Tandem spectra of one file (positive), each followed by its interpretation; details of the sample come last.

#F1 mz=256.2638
256.2631: 100 C16H34NO+ (precursor)
200.1976: 1
186.1838: 2
172.1713: 2
158.1528: 2 C9H20NO+
144.1382: 2 C8H18NO+
130.1210: 2
116.1059: 4 C6H14NO+
102.0914: 8 C5H12NO+
88.0757: 13 C4H10NO+
Tentatively amylamine-C11:0, CCCCCCCCCCC(=O)NCCCCC or a related isomer (C16H33NO, [M+H]+). Likely class: Fatty Acyls. This scan alone may not settle the call. It comes off at 467 s.

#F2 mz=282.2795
135.1165: 93 C10H15+
121.1011: 81 C9H13+
107.0854: 70 C8H11+
100.0753: 68 C5H10NO+
97.1013: 93 C7H13+
97.0645: 59 C6H9O+
95.0855: 71 C7H11+
93.0698: 60 C7H9+
83.0857: 100 C6H11+
69.0699: 55 C5H9+
A weak lead: FA 18:1 amide, C18H35NO, [M+H]+. It comes off at 475 s.

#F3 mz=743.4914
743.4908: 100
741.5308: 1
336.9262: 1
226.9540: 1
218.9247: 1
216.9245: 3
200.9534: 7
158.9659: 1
Ion formula C38H72NaO12+; adduct and structure open. This ion alone may not settle the call. It comes off at 485 s.

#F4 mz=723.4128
723.4121: 100 C43H55N4O6+ (precursor)
602.3574: 19 C36H48N3O5+
466.2337: 23 C26H32N3O5+
449.2094: 18
448.2228: 24 C26H30N3O4+
405.2197: 19
258.1861: 37
154.1591: 29 C10H20N+
137.1316: 28 C10H17+
105.0338: 21 C7H5O+
C43H55N4O6+; most likely C43H54N4O6 as [M+H]+. No structure assigned. It comes off at 361 s.

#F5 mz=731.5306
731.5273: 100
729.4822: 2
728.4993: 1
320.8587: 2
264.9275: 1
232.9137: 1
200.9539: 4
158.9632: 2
Ion formula probably C38H76NaO11+. This scan alone may not settle the call. It comes off at 520 s.

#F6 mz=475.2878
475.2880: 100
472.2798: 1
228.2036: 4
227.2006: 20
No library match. Formula candidates: C28H43O4S+ (59% of fragment height). It comes off at 413 s.

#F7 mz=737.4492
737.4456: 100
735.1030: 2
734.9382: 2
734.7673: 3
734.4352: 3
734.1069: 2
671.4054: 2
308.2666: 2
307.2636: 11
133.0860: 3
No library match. No confident formula. Small ions: 133.0860 C6H13O3+. Often a marker: 133.0860 (polyethylene glycol unit); isomers are possible. It comes off at 390 s.

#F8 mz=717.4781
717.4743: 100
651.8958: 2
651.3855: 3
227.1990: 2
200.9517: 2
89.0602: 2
Ion formula probably C44H66N2O4P+. This scan alone may not settle the call. It comes off at 410 s.

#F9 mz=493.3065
493.3057: 100 C30H41N2O4+ (precursor)
490.3727: 1
307.2638: 2 C20H35O2+
133.0862: 1
95.0863: 1 C7H11+
91.0520: 1
90.9772: 1
81.0722: 1
Ion formula probably C30H41N2O4+. This scan alone may not settle the call. It comes off at 472 s.

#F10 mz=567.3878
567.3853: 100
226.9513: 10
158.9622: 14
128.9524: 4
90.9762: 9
Ion formula probably C30H56NaO8+. This scan alone may not settle the call. It comes off at 484 s.

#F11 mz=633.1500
633.1499: 100 C33H31Cl2N4O3S+ (precursor)
631.4809: 1
357.0697: 2
329.2460: 3
294.8676: 1
287.0098: 1 C10H9Cl2N4O2+
226.9483: 5
225.0587: 1 C11H13O3S+
223.0634: 1 C11H12ClN2O+
158.9625: 1
Ion formula probably C33H31Cl2N4O3S+. This scan alone may not settle the call. It comes off at 532 s.
Structure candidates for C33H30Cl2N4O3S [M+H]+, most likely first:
Cc1cc(C)c(C2C(C#N)=C(N)N(c3ccc(Cl)c([N+](=O)[O-])c3)C3=C2C(=O)CC(C)(C)C3)cc1CSc1ccc(Cl)cc1 (0.08)
Cc1cc(CSc2ccc(Cl)cc2)c(C)c(C2C(C#N)=C(N)N(c3cc([N+](=O)[O-])ccc3Cl)C3=C2C(=O)CC(C)(C)C3)c1 (0.04)
Cc1cc(C)c(C2C(C#N)=C(N)N(c3cc([N+](=O)[O-])ccc3Cl)C3=C2C(=O)CC(C)(C)C3)cc1CSc1ccc(Cl)cc1 (0.04)
Cc1cc(C)c(C2C(C#N)=C(N)N(c3ccc(Cl)cc3[N+](=O)[O-])C3=C2C(=O)CC(C)(C)C3)cc1CSc1ccc(Cl)cc1 (0.03)
Cc1cc(CSc2ccc(Cl)cc2)c(C)c(C2C(C#N)=C(N)N(c3ccc(Cl)c([N+](=O)[O-])c3)C3=C2C(=O)CC(C)(C)C3)c1 (0.03)
none of these (0.78)

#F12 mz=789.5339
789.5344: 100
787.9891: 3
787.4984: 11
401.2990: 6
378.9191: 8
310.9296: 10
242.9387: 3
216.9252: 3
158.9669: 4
Ion formula probably C40H78NaO13+. This ion alone may not settle the call. It comes off at 500 s.

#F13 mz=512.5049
512.5042: 74 C32H66NO3+ (precursor)
510.8466: 16
510.3431: 35
284.2674: 17
283.2633: 83 C18H35O2+
274.2714: 7
257.2669: 20
256.2635: 100 C16H34NO+
Ion formula C32H66NO3+; adduct and structure open. This scan alone may not settle the call. It comes off at 541 s.

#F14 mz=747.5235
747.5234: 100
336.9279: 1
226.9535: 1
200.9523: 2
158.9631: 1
Ion formula probably C38H76NaO12+. This scan alone may not settle the call. It comes off at 527 s.

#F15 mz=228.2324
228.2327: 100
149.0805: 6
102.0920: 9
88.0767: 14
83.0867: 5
Ion formula C14H30NO+; adduct and structure open. This scan alone may not settle the call. It comes off at 421 s.

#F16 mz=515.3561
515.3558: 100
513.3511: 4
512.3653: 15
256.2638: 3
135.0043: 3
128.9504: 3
Ion formula probably C26H52NaO8+. This scan alone may not settle the call. It comes off at 459 s.

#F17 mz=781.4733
781.4731: 100 C42H69O13+ (precursor)
778.4650: 2
716.4452: 1
715.9340: 1
715.4350: 2
308.2673: 2
307.2637: 8 C20H35O2+
177.1131: 1
133.0852: 3 C6H13O3+
89.0597: 2 C4H9O2+
Ion formula probably C42H69O13+. This scan alone may not settle the call. It comes off at 391 s.
Structure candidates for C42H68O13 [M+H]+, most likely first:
Saikosaponin A, CC1OC(OC2CCC3(C)C(CCC4(C)C3C=CC35OCC6(CCC(C)(C)CC63)C(O)CC45C)C2(C)CO)C(O)C(OC2OC(CO)C(O)C(O)C2O)C1O (0.30)
none of these (0.70)

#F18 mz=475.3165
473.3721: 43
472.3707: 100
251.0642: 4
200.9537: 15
Ion formula probably C23H49NaO6P+. This scan alone may not settle the call. Much of the strong signal is not assigned to this ion. It comes off at 513 s.

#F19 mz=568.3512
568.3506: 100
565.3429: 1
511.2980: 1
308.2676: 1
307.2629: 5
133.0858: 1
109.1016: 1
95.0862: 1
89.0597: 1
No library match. No confident formula. Small ions: 133.0858 C6H13O3+, 109.1016 C8H13+, 89.0597 C4H9O2+. Often a marker: 133.0858 (polyethylene glycol unit); isomers are possible. It comes off at 403 s.

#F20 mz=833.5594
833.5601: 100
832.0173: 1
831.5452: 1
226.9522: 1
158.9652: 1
Ion formula probably C42H82NaO14+. This ion alone may not settle the call. It comes off at 498 s.

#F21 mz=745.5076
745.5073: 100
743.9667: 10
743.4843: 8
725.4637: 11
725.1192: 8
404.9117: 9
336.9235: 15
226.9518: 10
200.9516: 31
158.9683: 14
Ion formula probably C38H74NaO12+. This ion alone may not settle the call. It comes off at 502 s.

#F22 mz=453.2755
453.2742: 100 C27H37N2O4+ (precursor)
450.2659: 2
228.2043: 6
227.2009: 32 C14H27O2+
[M+H]+ of C27H36N2O4; best candidate, uncertain: Repaglinide, CCOc1cc(CC(=O)NC(CC(C)C)c2ccccc2N2CCCCC2)ccc1C(=O)O. This scan alone may not settle the call. It comes off at 413 s.
Structure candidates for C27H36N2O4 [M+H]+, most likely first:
Repaglinide, CCOc1cc(CC(=O)NC(CC(C)C)c2ccccc2N2CCCCC2)ccc1C(=O)O (0.56)
none of these (0.44)

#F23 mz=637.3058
637.3051: 29 C33H51O8P2+ (precursor)
583.2495: 6
582.2461: 33
581.2423: 100 C29H43O8P2+
526.1832: 12
525.1801: 40 C25H35O8P2+
469.1154: 9 C21H27O8P2+
393.0874: 37
337.0233: 35 C11H15O8P2+
147.1172: 9 C11H15+
Ion formula probably C33H51O8P2+. It comes off at 490 s.
Structure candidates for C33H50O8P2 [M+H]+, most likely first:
CC(C)(C)c1ccc(OP2(=O)OCC3(CO2)COP(=O)(Oc2ccc(C(C)(C)C)cc2C(C)(C)C)OC3)c(C(C)(C)C)c1 (0.47)
none of these (0.53)

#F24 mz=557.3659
557.3654: 100 C28H54NaO9+ (precursor)
555.3431: 4
348.1693: 2
347.1665: 13 C14H28NaO8+
303.1422: 6
261.1309: 3 C10H22NaO6+
259.1152: 18 C10H20NaO6+
217.1086: 3
216.0967: 3
215.0878: 10 C8H16NaO5+
Ion formula probably C28H54NaO9+. It comes off at 357 s.

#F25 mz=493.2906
493.2902: 23 C22H47NaO8P+ (precursor)
381.1621: 14
363.1919: 25
252.0697: 8
251.0653: 100 C7H17NaO6P+
171.0990: 21 C7H16NaO3+
120.9662: 10
C22H47NaO8P+; most likely C22H47O8P as [M+Na]+. No structure assigned. It comes off at 421 s.

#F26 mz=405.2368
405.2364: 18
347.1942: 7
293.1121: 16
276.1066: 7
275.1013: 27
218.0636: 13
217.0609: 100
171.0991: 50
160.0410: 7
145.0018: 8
C18H39NaO6P+; most likely C18H39O6P as [M+Na]+. No structure assigned. It comes off at 379 s.

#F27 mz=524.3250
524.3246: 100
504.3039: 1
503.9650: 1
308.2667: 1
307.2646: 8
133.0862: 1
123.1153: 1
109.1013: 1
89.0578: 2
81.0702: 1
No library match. No confident formula. Small ions: 133.0862 C6H13O3+, 109.1013 C8H13+, 81.0702 C6H9+. Often a marker: 133.0862 (polyethylene glycol unit); isomers are possible. It comes off at 404 s.

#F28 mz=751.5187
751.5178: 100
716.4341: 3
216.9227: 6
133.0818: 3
Ion formula C37H76NaO13+; adduct and structure open. This ion alone may not settle the call. It comes off at 461 s.

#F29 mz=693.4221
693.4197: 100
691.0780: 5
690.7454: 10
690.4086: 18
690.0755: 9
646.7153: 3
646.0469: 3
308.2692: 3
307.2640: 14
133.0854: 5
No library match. No confident formula. Small ions: 133.0854 C6H13O3+. Often a marker: 133.0854 (polyethylene glycol unit); isomers are possible. It comes off at 391 s.

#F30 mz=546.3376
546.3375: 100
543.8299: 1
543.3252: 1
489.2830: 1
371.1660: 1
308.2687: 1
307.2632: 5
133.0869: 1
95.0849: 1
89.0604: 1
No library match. No confident formula. Small ions: 95.0849 C7H11+. It comes off at 404 s.

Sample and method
Source given for the study: Marine Sediment
Acquired on: impact
Extract: 50% methanol
Method: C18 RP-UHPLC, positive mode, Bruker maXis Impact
Material: marine reef sediment
Study: SEED Sediment Samples Dec 2018
Keywords: Marine Sediment, Reef, Soil
